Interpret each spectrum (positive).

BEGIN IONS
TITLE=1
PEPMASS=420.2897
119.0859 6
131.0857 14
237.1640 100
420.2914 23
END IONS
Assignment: Best ion formula, uncertain: C28H38NO2+. Confidence 0.70. Retention 4.0 min.
Peaks: m/z 420.2914 C28H38NO2+ precursor | m/z 237.1640 C18H21+ (C10H17NO2 lost) | m/z 131.0857 C10H11+ | m/z 119.0859 C9H11+

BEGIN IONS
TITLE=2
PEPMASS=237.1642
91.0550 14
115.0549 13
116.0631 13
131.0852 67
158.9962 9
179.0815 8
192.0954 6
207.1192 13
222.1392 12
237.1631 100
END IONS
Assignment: Best ion formula, uncertain: C18H21+. Possibly formed in the source. Confidence 0.66. Retention 4.0 min.
Peaks: m/z 237.1631 C18H21+ precursor | m/z 222.1392 C17H18+• | m/z 131.0852 C10H11+ (C8H10 lost) | m/z 115.0549 C9H7+ (C9H14 lost) | m/z 91.0550 C7H7+ (C11H14 lost)

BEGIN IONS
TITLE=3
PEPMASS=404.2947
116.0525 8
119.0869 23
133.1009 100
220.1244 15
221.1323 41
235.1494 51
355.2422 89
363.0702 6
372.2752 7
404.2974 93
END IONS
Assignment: Best ion formula, uncertain: C28H38NO+. Confidence 0.54. Retention 4.0 min.
Peaks: m/z 404.2974 C28H38NO+ precursor | m/z 355.2422 C27H31+ (CH7NO lost) | m/z 235.1494 C18H19+ (C10H19NO lost) | m/z 221.1323 C17H17+ (C11H21NO lost) | m/z 220.1244 C17H16+• | m/z 133.1009 C10H13+

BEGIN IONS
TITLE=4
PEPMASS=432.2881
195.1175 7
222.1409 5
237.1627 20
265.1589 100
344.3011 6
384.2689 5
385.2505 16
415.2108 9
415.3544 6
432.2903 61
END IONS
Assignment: Tentative formulas, best first: C29H38NO2+ (57% of fragment height). Retention 4.0 min.

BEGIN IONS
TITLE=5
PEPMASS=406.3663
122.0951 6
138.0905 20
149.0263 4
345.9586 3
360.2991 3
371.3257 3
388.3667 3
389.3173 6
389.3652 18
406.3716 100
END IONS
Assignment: Tentative formulas, best first: C26H48NO2+ (37% of fragment height). Retention 4.2 min.

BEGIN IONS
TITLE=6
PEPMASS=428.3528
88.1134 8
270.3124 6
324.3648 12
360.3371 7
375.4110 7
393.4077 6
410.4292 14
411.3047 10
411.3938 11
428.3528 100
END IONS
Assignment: Unassigned. Retention 4.5 min.

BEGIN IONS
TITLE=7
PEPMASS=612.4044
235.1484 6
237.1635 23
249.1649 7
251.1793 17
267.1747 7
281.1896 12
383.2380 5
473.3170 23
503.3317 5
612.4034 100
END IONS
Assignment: Unassigned. Retention 5.1 min.

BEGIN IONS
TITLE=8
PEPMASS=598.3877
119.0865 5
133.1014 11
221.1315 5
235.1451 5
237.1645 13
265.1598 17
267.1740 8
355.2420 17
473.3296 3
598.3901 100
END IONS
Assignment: Fragments with one fitting formula: 133.1014 C10H13+, 119.0865 C9H11+. Retention 5.1 min.

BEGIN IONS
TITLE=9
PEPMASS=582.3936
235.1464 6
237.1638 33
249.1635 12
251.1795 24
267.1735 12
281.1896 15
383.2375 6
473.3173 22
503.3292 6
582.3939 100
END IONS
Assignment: Tentative formulas, best first: C31H56N3O5S+ (91% of fragment height). Retention 5.2 min.

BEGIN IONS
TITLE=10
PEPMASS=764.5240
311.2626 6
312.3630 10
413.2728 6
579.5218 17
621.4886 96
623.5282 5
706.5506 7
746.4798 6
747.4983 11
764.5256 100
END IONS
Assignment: Best ion formula, uncertain: C43H75NO8P+. Class: Glycerophospholipids. Confidence 0.71. Retention 5.3 min.
Peaks: m/z 764.5256 C43H75NO8P+ precursor | m/z 747.4983 C43H72O8P+ (NH3 lost) | m/z 312.3630 C21H46N+

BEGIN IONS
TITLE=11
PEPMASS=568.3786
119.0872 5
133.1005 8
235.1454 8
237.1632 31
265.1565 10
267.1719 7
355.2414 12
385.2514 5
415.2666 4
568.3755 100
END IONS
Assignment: Fragments with one fitting formula: 133.1005 C10H13+. Retention 5.3 min.

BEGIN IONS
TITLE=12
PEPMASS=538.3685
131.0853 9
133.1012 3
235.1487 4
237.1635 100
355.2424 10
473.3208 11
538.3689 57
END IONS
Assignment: Fragments with one fitting formula: 131.0853 C10H11+. Tentative formulas, best first: C37H48NO2+ (100% of fragment height). Retention 5.8 min.

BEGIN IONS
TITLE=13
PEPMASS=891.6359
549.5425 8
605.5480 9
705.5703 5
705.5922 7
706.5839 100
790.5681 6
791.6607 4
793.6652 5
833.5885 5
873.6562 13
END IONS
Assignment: A weak lead: SHexCer 42:2;O2, C48H91NO11S, [M+H]+. The selected precursor is its M+1 isotope peak. Confidence 0.55. Retention 6.5 min.

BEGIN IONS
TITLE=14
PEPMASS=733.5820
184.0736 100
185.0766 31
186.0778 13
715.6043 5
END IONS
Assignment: A weak lead: SM 35:1;O3, C40H81N2O7P, [M+H]+. Confidence 0.69. Retention 6.6 min.
Peaks: m/z 184.0736 C5H15NO4P+

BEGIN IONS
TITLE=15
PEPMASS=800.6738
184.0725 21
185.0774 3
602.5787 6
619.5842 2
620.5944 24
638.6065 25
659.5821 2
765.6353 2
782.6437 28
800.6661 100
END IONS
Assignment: A weak lead: SM 41:2;O2, C46H91N2O6P, [M+H]+. The selected precursor is its M+1 isotope peak. Confidence 0.50. Retention 7.4 min.

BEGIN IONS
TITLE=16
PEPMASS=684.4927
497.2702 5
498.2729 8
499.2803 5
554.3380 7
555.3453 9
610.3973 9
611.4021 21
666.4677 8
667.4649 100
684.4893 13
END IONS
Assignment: Mass differences fit NH3 to 667.4649. Tentative formulas, best first: C40H66N3O6+ (70% of fragment height). Retention 7.6 min.

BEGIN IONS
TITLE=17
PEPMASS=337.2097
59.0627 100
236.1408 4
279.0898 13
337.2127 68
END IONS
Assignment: Best ion formula, uncertain: C18H29N2O4+. Some main peaks are unassigned, so the spectrum may be mixed. Retention 8.8 min.

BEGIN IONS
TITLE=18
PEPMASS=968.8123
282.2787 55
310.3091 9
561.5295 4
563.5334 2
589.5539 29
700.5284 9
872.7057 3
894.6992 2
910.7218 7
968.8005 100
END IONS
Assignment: Tentatively CCCCCCCCC=CCCCCCCCC(=O)OC(COC=CCCCCCCCCCCCCCCCC)COP(=O)(O)OCCNC(=O)CCCCCCCCCCCCCCC or a related isomer (C57H110NO8P, [M+H]+). Confidence 0.52. Retention 8.9 min.
Peaks: m/z 968.8005 C57H111NO8P+ precursor | m/z 910.7218 C53H101NO8P+ (C4H10 lost) | m/z 872.7057 C50H99NO8P+ (C7H12 lost) | m/z 700.5284 C39H75NO7P+ | m/z 589.5539 C39H73O3+ | m/z 310.3091 C20H40NO+ | m/z 282.2787 C18H36NO+
Chance of each structure for C57H110NO8P [M+H]+: CCCCCCCCC=CCCCCCCCC(=O)OC(COC=CCCCCCCCCCCCCCCCC)COP(=O)(O)OCCNC(=O)CCCCCCCCCCCCCCC: 0.52 | not listed: 0.48

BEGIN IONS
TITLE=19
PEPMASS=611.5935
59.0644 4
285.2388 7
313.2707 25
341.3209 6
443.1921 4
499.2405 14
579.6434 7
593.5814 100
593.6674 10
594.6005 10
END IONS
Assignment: Best ion formula, uncertain: C39H79O4+. A better scan would help confirm this. Retention 9.3 min.

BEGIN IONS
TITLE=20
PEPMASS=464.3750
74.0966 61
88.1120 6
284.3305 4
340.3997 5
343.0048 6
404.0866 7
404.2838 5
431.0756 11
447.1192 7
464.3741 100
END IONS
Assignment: Best ion formula, uncertain: C28H50NO4+. Class: Steroids and steroid derivatives. Confidence 0.76. Retention 9.9 min.
Peaks: m/z 464.3741 C28H50NO4+ precursor | m/z 284.3305 C19H42N+ (C9H8O4 lost) | m/z 88.1120 C5H14N+ | m/z 74.0966 C4H12N+

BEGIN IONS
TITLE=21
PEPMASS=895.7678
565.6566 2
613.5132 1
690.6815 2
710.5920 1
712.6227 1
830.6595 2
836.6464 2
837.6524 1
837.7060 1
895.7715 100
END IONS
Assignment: The ion is C56H104NaO6+. This ion alone may not settle the call. Retention 10.8 min.

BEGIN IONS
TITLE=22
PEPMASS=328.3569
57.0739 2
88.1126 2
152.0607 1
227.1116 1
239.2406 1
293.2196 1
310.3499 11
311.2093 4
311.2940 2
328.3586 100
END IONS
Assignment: Best ion formula, uncertain: C21H46NO+. Retention 11.1 min.

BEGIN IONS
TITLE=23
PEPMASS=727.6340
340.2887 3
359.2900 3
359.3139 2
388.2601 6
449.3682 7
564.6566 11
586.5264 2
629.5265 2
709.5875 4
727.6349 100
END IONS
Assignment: Best ion formula, uncertain: C49H84NaO2+. This ion alone may not settle the call. Retention 11.3 min.

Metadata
Source: Mus musculus
Sample metadata: time: 24 weeks of age; treatment: high-fat diet, diet reversed to control; material: sciatic nerve; strain: C57BL/6
Project: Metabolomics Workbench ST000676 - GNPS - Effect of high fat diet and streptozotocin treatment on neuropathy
